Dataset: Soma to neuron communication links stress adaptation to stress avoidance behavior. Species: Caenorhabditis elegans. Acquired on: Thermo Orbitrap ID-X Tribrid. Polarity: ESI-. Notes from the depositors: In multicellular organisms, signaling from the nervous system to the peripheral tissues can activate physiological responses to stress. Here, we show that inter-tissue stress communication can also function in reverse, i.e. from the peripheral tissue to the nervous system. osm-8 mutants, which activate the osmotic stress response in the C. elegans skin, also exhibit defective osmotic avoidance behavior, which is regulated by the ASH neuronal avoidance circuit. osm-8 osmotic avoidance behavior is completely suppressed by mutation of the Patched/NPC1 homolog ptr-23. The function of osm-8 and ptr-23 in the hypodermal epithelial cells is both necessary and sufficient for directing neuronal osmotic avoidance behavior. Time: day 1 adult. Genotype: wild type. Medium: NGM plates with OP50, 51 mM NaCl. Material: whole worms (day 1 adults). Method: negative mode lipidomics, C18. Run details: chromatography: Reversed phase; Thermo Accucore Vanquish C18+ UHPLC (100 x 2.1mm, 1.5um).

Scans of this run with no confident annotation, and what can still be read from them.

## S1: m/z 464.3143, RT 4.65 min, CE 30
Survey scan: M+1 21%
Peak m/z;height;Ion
59.0138;178;C2H3O2-
61.9883;305;
63.8958;92;
76.1090;118;
89.9465;94;
140.0124;106;C2H7NO4P-
196.0380;394;C5H11NO5P-
464.3158;999;C23H47NO6P- precursor
-> Tentative composition C23H47NO6P-. A better scan would help confirm this.

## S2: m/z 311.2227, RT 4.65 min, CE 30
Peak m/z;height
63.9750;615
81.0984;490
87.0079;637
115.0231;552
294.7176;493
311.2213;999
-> Tentative composition C18H31O4-. A better scan would help confirm this. The spectrum may be mixed.

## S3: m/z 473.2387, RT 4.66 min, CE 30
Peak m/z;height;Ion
50.9132;307;
59.0139;999;C2H3O2-
87.0094;365;C3H3O3-
470.0907;300;
-> The ion is C23H37O10-. A better scan would help confirm this. The spectrum may be mixed.

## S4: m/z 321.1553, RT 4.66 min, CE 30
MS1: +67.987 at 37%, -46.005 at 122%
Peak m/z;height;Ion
59.0139;999;C2H3O2-
97.0657;349;C6H9O-
113.0610;253;C6H9O2-
315.0985;309;
-> Tentative composition C14H25O8-.

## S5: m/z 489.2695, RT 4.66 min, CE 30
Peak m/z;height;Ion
59.0139;999;C2H3O2-
78.9028;307;
424.1210;338;
461.8924;349;
-> Tentative composition C24H41O10-. Another ion of the same compound would help confirm this. The spectrum may be mixed.

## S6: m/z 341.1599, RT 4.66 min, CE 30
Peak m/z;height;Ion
59.0139;999;C2H3O2-
155.9835;463;
277.1301;476;C12H21O7- (loss of C5H4)
-> Tentative composition C17H25O7-. The spectrum may be mixed.

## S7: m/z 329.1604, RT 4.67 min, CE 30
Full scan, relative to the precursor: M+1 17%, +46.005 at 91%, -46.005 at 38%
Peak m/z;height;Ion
59.0138;999;C2H3O2-
87.0086;293;C3H3O3-
143.0711;423;C7H11O3-
170.8291;227;
205.8470;226;
329.1619;739;C16H25O7- precursor
-> Tentative composition C16H25O7-.

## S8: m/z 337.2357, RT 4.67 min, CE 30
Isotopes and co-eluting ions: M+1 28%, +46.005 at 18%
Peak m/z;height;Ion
59.0139;125;C2H3O2-
255.1995;67;
255.2328;999;C16H31O2- (loss of C2H3NaO2)
255.2647;79;
269.0252;53;
337.2340;107;C18H34NaO4- precursor
-> Tentative composition C18H34NaO4-. Another ion of the same compound would help confirm this.

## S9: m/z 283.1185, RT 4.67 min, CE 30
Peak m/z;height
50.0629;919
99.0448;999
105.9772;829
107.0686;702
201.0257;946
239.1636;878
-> Tentative composition C14H19O6-. A better scan would help confirm this. The spectrum may be mixed.

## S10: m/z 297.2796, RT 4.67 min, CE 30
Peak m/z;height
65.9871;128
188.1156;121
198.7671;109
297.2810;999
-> Tentative composition C19H37O2-. The spectrum may be mixed.

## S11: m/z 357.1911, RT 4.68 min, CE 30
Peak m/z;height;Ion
59.0139;999;C2H3O2-
69.9275;308;
87.0090;679;C3H3O3-
143.0716;394;C7H11O3-
267.0417;302;
-> Tentative composition C18H29O7-. The spectrum may be mixed.

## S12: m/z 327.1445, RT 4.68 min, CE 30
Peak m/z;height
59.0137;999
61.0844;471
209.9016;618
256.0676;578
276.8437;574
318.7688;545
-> Tentative composition C16H23O7-. A better scan would help confirm this. The spectrum may be mixed.

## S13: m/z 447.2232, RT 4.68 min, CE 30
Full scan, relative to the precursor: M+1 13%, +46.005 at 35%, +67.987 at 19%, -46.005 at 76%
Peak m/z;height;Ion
59.0139;999;C2H3O2-
87.0084;672;C3H3O3-
113.0615;699;C6H9O2-
243.0958;601;
267.2341;865;
-> Tentative composition C21H35O10-.

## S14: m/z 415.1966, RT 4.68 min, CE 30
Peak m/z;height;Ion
59.0137;999;C2H3O2-
87.0087;210;C3H3O3-
94.8603;151;
94.8689;184;
143.0718;215;C7H11O3-
-> Tentative composition C20H31O9-. The spectrum may be mixed.

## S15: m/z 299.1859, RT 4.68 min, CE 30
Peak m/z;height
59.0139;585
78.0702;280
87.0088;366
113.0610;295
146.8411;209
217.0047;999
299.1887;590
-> Unknown. The spectrum may be mixed.

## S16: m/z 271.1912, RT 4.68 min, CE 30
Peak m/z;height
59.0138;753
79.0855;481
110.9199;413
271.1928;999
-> Tentative composition C15H27O4-. The spectrum may be mixed.
